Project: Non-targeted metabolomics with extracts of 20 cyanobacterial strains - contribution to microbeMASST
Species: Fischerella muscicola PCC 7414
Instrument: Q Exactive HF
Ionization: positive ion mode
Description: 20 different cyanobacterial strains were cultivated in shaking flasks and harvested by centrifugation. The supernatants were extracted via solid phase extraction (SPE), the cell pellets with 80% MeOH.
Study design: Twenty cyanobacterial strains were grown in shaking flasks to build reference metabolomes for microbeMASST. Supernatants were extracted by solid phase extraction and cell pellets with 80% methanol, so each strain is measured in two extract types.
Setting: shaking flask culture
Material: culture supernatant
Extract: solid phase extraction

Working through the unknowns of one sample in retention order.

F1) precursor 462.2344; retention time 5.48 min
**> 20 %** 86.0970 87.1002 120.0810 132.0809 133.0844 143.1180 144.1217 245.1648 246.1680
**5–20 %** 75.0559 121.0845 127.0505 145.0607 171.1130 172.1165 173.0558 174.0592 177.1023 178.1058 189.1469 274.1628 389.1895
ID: Ion formula probably C22H32N5O6+. (p = 0.66).
Peaks: 245.1648 C15H21N2O+ | 177.1023 C10H13N2O+ | 173.0558 C6H9N2O4+ | 171.1130 C8H15N2O2+ | 145.0607 C5H9N2O3+ | 143.1180 C7H15N2O+ | 132.0809 C9H10N+ | 127.0505 C5H7N2O2+ | 120.0810 C8H10N+ | 86.0970 C5H12N+ | 75.0559 C2H7N2O+

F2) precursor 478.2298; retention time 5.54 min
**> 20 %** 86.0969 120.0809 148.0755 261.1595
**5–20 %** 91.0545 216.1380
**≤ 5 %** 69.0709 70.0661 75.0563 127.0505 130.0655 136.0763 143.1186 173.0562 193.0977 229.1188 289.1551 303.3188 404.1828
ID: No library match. No formula scored well. Low-mass fragments fit 120.0809 C8H10N+, 91.0545 C7H7+, 86.0969 C5H12N+. Possible markers: 120.0809 (phenylalanine immonium), 86.0969 (leucine or isoleucine immonium).

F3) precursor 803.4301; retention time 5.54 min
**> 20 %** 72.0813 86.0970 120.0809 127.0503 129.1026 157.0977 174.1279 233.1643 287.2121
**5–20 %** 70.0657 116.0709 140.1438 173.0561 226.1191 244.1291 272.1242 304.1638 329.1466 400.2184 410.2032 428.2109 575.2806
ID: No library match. No formula scored well. Low-mass fragments fit 174.1279 C12H16N+, 173.0561 C6H9N2O4+, 157.0977 C7H13N2O2+, 140.1438 C9H18N+, 129.1026 C6H13N2O+, 127.0503 C5H7N2O2+, 120.0809 C8H10N+, 116.0709 C5H10NO2+, 86.0970 C5H12N+, 72.0813 C4H10N+, 70.0657 C4H8N+. Possible markers: 120.0809 (phenylalanine immonium), 86.0970 (leucine or isoleucine immonium).

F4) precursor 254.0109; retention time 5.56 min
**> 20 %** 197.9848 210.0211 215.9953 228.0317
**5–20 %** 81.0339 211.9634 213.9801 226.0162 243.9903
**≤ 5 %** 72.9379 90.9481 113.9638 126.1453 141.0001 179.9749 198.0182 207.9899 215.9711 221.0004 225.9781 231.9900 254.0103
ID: Probably not a sample metabolite as such: iron adduct ion, FeC9H12NO4+. (p = 0.82)

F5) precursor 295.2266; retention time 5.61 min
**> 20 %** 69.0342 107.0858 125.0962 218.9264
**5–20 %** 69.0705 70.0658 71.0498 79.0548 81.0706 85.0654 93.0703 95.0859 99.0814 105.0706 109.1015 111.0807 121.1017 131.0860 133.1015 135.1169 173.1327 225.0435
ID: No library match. No formula scored well. Low-mass fragments fit 135.1169 C10H15+, 133.1015 C10H13+, 125.0962 C8H13O+, 121.1017 C9H13+, 111.0807 C7H11O+, 109.1015 C8H13+, 107.0858 C8H11+, 105.0706 C8H9+, 95.0859 C7H11+, 93.0703 C7H9+, 85.0654 C5H9O+, 79.0548 C6H7+, 71.0498 C4H7O+, 70.0658 C4H8N+, 69.0705 C5H9+.

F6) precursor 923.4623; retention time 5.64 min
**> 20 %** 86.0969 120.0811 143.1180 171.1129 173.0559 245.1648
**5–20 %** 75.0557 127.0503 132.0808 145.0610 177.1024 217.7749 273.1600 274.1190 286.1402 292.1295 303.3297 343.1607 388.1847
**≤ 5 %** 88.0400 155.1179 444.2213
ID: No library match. No formula scored well. Low-mass fragments fit 173.0559 C6H9N2O4+, 171.1129 C8H15N2O2+, 145.0610 C5H9N2O3+, 143.1180 C7H15N2O+, 132.0808 C9H10N+, 127.0503 C5H7N2O2+, 120.0811 C8H10N+, 86.0969 C5H12N+, 75.0557 C2H7N2O+. Possible markers: 120.0811 (phenylalanine immonium), 86.0969 (leucine or isoleucine immonium).

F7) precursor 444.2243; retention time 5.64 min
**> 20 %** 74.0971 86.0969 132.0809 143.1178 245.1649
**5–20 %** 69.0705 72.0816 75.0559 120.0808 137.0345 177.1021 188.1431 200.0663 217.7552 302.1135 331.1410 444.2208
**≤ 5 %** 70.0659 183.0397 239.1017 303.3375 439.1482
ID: Ion formula probably C22H30N5O5+. (p = 0.73).
Peaks: 444.2208 C22H30N5O5+ precursor | 331.1410 C16H19N4O4+ | 302.1135 C15H16N3O4+ | 245.1649 C15H21N2O+ | 200.0663 C7H10N3O4+ | 188.1431 C13H18N+ | 183.0397 C7H7N2O4+ | 177.1021 C10H13N2O+ | 143.1178 C7H15N2O+ | 137.0345 C6H5N2O2+ | 132.0809 C9H10N+ | 120.0808 C8H10N+ | 86.0969 C5H12N+ | 75.0559 C2H7N2O+ | 74.0971 C4H12N+ | 72.0816 C4H10N+ | 70.0659 C4H8N+ | 69.0705 C5H9+

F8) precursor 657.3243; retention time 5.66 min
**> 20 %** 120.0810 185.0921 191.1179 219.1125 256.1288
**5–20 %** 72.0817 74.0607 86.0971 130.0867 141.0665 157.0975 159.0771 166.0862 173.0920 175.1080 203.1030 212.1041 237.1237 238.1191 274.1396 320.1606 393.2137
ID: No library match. No formula scored well. Low-mass fragments fit 159.0771 C6H11N2O3+, 157.0975 C7H13N2O2+, 141.0665 C6H9N2O2+, 130.0867 C6H12NO2+, 120.0810 C8H10N+, 86.0971 C5H12N+. Possible markers: 120.0810 (phenylalanine immonium).

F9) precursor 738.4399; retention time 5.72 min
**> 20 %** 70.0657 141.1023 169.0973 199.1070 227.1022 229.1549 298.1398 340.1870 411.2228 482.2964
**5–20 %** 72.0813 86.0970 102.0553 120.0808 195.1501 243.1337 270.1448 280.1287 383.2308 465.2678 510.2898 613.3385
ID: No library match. No formula scored well. Low-mass fragments fit 169.0973 C8H13N2O2+, 141.1023 C7H13N2O+, 120.0808 C8H10N+, 102.0553 C4H8NO2+, 86.0970 C5H12N+, 72.0813 C4H10N+, 70.0657 C4H8N+. Possible markers: 86.0970 (leucine or isoleucine immonium), 70.0657 (proline immonium).

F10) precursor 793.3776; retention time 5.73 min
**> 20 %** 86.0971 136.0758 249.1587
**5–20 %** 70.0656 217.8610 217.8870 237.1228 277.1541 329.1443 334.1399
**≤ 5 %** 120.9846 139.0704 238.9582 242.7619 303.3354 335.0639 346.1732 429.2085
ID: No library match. No formula scored well. Low-mass fragments fit 136.0758 C8H10NO+, 86.0971 C5H12N+, 70.0656 C4H8N+. Possible markers: 136.0758 (tyrosine immonium), 86.0971 (leucine or isoleucine immonium).

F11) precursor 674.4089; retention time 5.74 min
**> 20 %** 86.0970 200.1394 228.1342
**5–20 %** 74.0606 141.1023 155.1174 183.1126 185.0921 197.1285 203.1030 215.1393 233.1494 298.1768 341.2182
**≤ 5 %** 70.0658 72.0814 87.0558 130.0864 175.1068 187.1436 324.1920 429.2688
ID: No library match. No formula scored well. Low-mass fragments fit 141.1023 C7H13N2O+, 86.0970 C5H12N+, 74.0606 C3H8NO+. Possible markers: 86.0970 (leucine or isoleucine immonium).

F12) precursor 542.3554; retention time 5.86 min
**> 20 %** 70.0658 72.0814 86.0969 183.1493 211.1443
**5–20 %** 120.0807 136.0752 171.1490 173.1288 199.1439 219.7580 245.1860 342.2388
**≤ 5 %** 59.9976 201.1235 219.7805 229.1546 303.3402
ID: Ion formula probably C26H48N5O7+. (p = 0.56).
Peaks: 342.2388 C17H32N3O4+ | 245.1860 C12H25N2O3+ | 229.1546 C11H21N2O3+ | 211.1443 C11H19N2O2+ | 201.1235 C9H17N2O3+ | 199.1439 C10H19N2O2+ | 183.1493 C10H19N2O+ | 173.1288 C8H17N2O2+ | 171.1490 C9H19N2O+ | 136.0752 C8H10NO+ | 120.0807 C8H10N+ | 86.0969 C5H12N+ | 72.0814 C4H10N+ | 70.0658 C4H8N+

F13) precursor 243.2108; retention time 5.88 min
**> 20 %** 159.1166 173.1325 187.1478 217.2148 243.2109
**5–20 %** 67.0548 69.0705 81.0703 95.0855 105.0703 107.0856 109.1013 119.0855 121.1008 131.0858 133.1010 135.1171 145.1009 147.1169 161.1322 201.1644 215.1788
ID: Ion formula C18H27+; adduct and structure open. (p = 1.00).
Chance of each structure: CC(=CCO)C1=CC2=C(CCCC1)CCCC2(C)C as [M+H-H2O]+ 0.06 | CC1=CCC2(O)C(C)(C)C3CC1C2(C)CC3=C(C)C as [M+H-H2O]+ 0.04 | C=C1C=C2CCC3CCCC2(C3C)C2C1C2(C)C as [M+H]+ 0.03 | not listed 0.87
Peaks: 243.2109 C18H27+ precursor | 201.1644 C15H21+ (loss of C3H6) | 187.1478 C14H19+ (loss of C4H8) | 173.1325 C13H17+ (loss of C5H10) | 161.1322 C12H17+ (loss of C6H10) | 159.1166 C12H15+ (loss of C6H12) | 147.1169 C11H15+ (loss of C7H12) | 145.1009 C11H13+ (loss of C7H14) | 135.1171 C10H15+ | 133.1010 C10H13+ | 131.0858 C10H11+ | 121.1008 C9H13+ | 119.0855 C9H11+ | 109.1013 C8H13+ | 107.0856 C8H11+ | 105.0703 C8H9+ | 95.0855 C7H11+ | 81.0703 C6H9+ | 69.0705 C5H9+ | 67.0548 C5H7+

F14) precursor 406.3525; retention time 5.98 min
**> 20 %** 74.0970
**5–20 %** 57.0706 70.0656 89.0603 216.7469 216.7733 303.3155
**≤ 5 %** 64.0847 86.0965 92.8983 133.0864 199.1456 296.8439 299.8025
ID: Ion formula probably C22H48NO5+. (p = 0.53).
Peaks: 74.0970 C4H12N+ | 70.0656 C4H8N+ | 57.0706 C4H9+

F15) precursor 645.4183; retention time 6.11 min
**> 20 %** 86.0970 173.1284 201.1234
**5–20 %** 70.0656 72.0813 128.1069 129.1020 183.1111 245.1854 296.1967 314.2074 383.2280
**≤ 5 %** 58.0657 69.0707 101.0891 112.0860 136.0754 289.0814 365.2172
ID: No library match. No formula scored well. Low-mass fragments fit 128.1069 C7H14NO+, 86.0970 C5H12N+, 72.0813 C4H10N+, 70.0656 C4H8N+. Possible markers: 86.0970 (leucine or isoleucine immonium).

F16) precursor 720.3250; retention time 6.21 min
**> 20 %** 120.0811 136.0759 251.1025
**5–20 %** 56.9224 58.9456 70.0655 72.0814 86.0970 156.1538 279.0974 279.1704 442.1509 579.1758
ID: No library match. No formula scored well. Low-mass fragments fit 136.0759 C8H10NO+, 120.0811 C8H10N+, 86.0970 C5H12N+, 72.0814 C4H10N+, 70.0655 C4H8N+. Possible markers: 136.0759 (tyrosine immonium), 120.0811 (phenylalanine immonium).

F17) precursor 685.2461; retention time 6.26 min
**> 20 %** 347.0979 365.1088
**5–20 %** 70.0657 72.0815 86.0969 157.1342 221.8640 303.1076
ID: Ion formula probably C32H35F6N4O6+. Another ion of the same compound would help confirm this. (p = 0.56).
Peaks: 303.1076 C12H14F3N4O2+ | 157.1342 C8H17N2O+ | 86.0969 C5H12N+ | 72.0815 C4H10N+ | 70.0657 C4H8N+

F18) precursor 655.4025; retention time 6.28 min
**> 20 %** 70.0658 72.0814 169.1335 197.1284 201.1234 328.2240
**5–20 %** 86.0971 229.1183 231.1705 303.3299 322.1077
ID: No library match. No formula scored well. Low-mass fragments fit 86.0971 C5H12N+, 72.0814 C4H10N+.

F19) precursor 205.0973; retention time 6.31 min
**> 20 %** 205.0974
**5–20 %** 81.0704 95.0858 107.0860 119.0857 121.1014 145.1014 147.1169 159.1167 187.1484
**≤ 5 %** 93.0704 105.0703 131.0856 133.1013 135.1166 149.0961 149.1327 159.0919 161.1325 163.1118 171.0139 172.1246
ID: Ion formula C11H13N2O2+; adduct and structure open.

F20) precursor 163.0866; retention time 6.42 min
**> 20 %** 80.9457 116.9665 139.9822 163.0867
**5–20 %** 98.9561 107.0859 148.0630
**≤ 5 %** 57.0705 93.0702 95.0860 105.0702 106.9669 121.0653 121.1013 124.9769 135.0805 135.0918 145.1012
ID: Ion formula probably C9H11N2O+. Much of the strong signal is not assigned to this ion.

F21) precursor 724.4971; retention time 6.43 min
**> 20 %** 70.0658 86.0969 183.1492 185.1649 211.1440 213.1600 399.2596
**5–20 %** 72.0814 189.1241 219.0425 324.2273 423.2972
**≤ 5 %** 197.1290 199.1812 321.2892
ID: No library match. No formula scored well. Low-mass fragments fit 86.0969 C5H12N+, 72.0814 C4H10N+, 70.0658 C4H8N+. Possible markers: 86.0969 (leucine or isoleucine immonium), 70.0658 (proline immonium).

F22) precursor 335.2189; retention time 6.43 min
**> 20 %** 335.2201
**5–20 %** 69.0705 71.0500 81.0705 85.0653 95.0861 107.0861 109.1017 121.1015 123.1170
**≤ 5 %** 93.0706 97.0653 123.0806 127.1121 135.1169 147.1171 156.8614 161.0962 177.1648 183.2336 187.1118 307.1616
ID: Ion formula probably C18H32NaO4+. The call may need more than this one scan. (p = 0.67).
Peaks: 335.2201 C18H32NaO4+ precursor | 177.1648 C13H21+ | 161.0962 C11H13O+ | 147.1171 C11H15+ | 135.1169 C10H15+ | 127.1121 C8H15O+ | 123.1170 C9H15+ | 123.0806 C8H11O+ | 121.1015 C9H13+ | 109.1017 C8H13+ | 107.0861 C8H11+ | 97.0653 C6H9O+ | 95.0861 C7H11+ | 93.0706 C7H9+ | 85.0653 C5H9O+ | 81.0705 C6H9+ | 71.0500 C4H7O+ | 69.0705 C5H9+
